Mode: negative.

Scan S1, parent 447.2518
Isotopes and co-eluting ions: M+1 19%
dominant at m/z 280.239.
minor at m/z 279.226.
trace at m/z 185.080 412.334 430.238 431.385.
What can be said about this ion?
Best ion formula, uncertain: C22H40O7P-. This scan alone may not settle the call. Observed at 6016 s. Energy setting: 35.

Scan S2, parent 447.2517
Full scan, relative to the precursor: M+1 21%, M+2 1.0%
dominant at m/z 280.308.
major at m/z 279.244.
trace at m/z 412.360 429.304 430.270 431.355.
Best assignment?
Best ion formula, uncertain: C22H40O7P-. This scan alone may not settle the call. Some main peaks are unassigned, so the spectrum may be mixed. Observed at 6018 s. Energy setting: 35.

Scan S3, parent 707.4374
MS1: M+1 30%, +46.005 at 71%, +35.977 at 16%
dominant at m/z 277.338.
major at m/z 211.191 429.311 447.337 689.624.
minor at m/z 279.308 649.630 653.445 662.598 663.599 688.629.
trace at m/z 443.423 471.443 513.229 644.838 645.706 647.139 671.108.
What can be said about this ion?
Best ion formula, uncertain: C39H63O11-. Another ion of the same compound would help confirm this. Some main peaks are unassigned, so the spectrum may be mixed. Observed at 6023 s. Energy setting: 35.

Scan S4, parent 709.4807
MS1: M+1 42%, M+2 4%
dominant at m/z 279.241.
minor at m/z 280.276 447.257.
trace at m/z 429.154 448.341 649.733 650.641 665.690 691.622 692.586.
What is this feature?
Best ion formula, uncertain: C40H70O8P-. This scan alone may not settle the call. Some main peaks are unassigned, so the spectrum may be mixed. Observed at 6024 s. Energy setting: 35.

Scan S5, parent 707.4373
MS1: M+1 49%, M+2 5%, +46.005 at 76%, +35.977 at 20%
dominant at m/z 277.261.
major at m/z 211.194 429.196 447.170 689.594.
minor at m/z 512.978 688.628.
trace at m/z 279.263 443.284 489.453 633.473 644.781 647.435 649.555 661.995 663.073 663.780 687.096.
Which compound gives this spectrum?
Best ion formula, uncertain: C39H63O11-. Another ion of the same compound would help confirm this. Some main peaks are unassigned, so the spectrum may be mixed. Observed at 6025 s. Energy setting: 35.

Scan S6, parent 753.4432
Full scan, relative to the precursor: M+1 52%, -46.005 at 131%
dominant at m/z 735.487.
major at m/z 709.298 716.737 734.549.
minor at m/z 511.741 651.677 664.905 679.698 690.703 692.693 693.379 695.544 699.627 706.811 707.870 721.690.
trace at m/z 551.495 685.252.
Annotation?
Best ion formula, uncertain: C40H65O13-. Some main peaks are unassigned, so the spectrum may be mixed. Observed at 6025 s. Energy setting: 35.

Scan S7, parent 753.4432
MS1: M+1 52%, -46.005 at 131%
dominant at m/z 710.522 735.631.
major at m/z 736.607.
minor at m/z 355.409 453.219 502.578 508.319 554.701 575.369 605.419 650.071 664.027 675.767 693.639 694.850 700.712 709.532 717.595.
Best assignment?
Best ion formula, uncertain: C40H65O13-. This scan alone may not settle the call. Some main peaks are unassigned, so the spectrum may be mixed. Observed at 6026 s. Energy setting: 35.

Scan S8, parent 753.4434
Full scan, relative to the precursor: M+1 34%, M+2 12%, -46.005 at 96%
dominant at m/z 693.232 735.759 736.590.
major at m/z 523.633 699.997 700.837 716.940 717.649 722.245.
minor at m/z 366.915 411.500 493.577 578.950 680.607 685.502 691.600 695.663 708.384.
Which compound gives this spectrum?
Best ion formula, uncertain: C40H65O13-. This scan alone may not settle the call. Some main peaks are unassigned, so the spectrum may be mixed. Observed at 6028 s. Energy setting: 35.

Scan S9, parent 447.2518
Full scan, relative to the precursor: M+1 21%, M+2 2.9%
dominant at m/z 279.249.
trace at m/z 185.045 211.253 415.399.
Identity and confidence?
Best ion formula, uncertain: C22H40O7P-. This scan alone may not settle the call. Some main peaks are unassigned, so the spectrum may be mixed. Observed at 6030 s. Energy setting: 35.

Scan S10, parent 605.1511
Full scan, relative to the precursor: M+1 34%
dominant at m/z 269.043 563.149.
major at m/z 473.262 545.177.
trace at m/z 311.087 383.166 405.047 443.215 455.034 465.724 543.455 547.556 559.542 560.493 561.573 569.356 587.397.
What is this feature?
C28H29O15-; most likely C28H30O15 as [M-H]-. No structure assigned. Some main peaks are unassigned, so the spectrum may be mixed. Observed at 6034 s. Energy setting: 35.

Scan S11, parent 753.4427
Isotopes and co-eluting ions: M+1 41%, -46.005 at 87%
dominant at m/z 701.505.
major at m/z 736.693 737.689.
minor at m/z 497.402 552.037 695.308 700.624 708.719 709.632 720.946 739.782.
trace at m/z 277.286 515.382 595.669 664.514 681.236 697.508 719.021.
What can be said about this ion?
Best ion formula, uncertain: C40H65O13-. Some main peaks are unassigned, so the spectrum may be mixed. Observed at 6036 s. Energy setting: 35.

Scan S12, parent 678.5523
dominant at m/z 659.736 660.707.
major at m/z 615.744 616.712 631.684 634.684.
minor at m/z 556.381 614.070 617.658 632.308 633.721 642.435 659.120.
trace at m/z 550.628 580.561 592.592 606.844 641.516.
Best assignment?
Likely inorganic or metal-containing ion. Confidence 0.65. The spectrum may be mixed. Observed at 6037 s. Energy setting: 35.

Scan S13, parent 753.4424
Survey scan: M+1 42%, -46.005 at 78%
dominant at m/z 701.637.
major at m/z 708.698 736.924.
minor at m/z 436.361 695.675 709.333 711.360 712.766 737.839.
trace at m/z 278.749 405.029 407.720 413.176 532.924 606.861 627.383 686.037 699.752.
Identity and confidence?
Best ion formula, uncertain: C40H65O13-. Some main peaks are unassigned, so the spectrum may be mixed. Observed at 6038 s. Energy setting: 35.

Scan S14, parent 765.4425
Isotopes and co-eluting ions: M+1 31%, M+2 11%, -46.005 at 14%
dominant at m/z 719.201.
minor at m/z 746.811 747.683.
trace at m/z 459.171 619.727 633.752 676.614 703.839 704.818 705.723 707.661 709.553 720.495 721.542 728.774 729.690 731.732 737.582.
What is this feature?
Best ion formula, uncertain: C41H65O13-. This scan alone may not settle the call. Some main peaks are unassigned, so the spectrum may be mixed. Observed at 6046 s. Energy setting: 35.

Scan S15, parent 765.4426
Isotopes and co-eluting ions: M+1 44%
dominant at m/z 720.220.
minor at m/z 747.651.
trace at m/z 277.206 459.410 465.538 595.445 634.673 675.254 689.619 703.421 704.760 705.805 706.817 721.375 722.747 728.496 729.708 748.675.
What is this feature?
Best ion formula, uncertain: C41H65O13-. This scan alone may not settle the call. Some main peaks are unassigned, so the spectrum may be mixed. Observed at 6049 s. Energy setting: 35.

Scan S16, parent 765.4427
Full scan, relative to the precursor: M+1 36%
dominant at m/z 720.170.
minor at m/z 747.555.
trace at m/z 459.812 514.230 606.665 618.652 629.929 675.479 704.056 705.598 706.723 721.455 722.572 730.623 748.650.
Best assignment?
Best ion formula, uncertain: C41H65O13-. This scan alone may not settle the call. Some main peaks are unassigned, so the spectrum may be mixed. Observed at 6051 s. Energy setting: 35.

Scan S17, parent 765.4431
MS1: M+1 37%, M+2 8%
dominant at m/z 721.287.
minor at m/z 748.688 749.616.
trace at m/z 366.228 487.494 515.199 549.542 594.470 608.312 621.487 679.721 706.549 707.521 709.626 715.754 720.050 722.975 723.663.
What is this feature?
Best ion formula, uncertain: C41H65O13-. This scan alone may not settle the call. Some main peaks are unassigned, so the spectrum may be mixed. Observed at 6054 s. Energy setting: 35.

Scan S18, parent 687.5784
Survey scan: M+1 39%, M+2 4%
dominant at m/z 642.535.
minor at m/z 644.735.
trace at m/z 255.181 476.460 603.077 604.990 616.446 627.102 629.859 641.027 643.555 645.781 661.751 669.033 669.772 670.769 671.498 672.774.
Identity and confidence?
Likely inorganic or metal-containing ion. Confidence 0.65. Observed at 6055 s. Energy setting: 35.

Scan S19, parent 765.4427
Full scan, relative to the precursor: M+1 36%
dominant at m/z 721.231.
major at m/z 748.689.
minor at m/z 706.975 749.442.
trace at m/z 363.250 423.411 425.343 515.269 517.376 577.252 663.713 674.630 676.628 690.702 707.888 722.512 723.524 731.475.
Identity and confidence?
Best ion formula, uncertain: C41H65O13-. Some main peaks are unassigned, so the spectrum may be mixed. Observed at 6057 s. Energy setting: 35.

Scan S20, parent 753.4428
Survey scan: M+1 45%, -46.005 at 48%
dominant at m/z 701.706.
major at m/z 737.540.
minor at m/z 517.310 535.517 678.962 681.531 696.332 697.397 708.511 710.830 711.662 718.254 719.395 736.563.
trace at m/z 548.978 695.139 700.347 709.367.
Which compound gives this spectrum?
Best ion formula, uncertain: C40H65O13-. Some main peaks are unassigned, so the spectrum may be mixed. Observed at 6059 s. Energy setting: 35.

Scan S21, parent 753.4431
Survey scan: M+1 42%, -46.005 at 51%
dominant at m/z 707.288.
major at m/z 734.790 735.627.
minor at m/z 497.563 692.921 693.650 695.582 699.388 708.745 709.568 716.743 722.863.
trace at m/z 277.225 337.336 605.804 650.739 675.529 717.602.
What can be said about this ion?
Best ion formula, uncertain: C40H65O13-. Some main peaks are unassigned, so the spectrum may be mixed. Observed at 6060 s. Energy setting: 35.

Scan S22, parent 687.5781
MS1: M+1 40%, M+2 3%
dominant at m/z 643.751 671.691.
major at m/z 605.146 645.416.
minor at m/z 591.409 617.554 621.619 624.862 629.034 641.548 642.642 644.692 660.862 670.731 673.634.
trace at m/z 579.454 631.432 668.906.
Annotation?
Best ion formula, uncertain: C40H79O8-. Some main peaks are unassigned, so the spectrum may be mixed. Observed at 6061 s. Energy setting: 35.

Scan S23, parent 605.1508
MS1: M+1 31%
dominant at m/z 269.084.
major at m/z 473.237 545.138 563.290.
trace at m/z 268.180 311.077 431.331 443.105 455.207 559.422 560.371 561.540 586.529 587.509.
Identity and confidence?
Best ion formula, uncertain: C28H29O15-. Some main peaks are unassigned, so the spectrum may be mixed. Observed at 6066 s. Energy setting: 35.

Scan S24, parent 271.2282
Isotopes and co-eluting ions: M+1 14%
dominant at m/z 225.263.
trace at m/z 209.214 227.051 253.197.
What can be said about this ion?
Best ion formula, uncertain: C16H31O3-. Some main peaks are unassigned, so the spectrum may be mixed. Observed at 6068 s. Energy setting: 35.

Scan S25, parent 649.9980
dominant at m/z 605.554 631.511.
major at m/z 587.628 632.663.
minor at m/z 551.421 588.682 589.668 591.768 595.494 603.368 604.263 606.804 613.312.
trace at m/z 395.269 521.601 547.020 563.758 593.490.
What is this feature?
Likely inorganic or metal-containing ion. Confidence 0.65. Observed at 6071 s. Energy setting: 35.

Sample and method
Listed for the study as a whole: Petroselinum crispum, blank sample
Instrument: LTQ-FT (Thermo Fisher Scientific)
This injection: treatment: greenhouse grown; cultivar: Paramount; tissue: shoot
Dataset: LC-MS analysis of parsley
Accession: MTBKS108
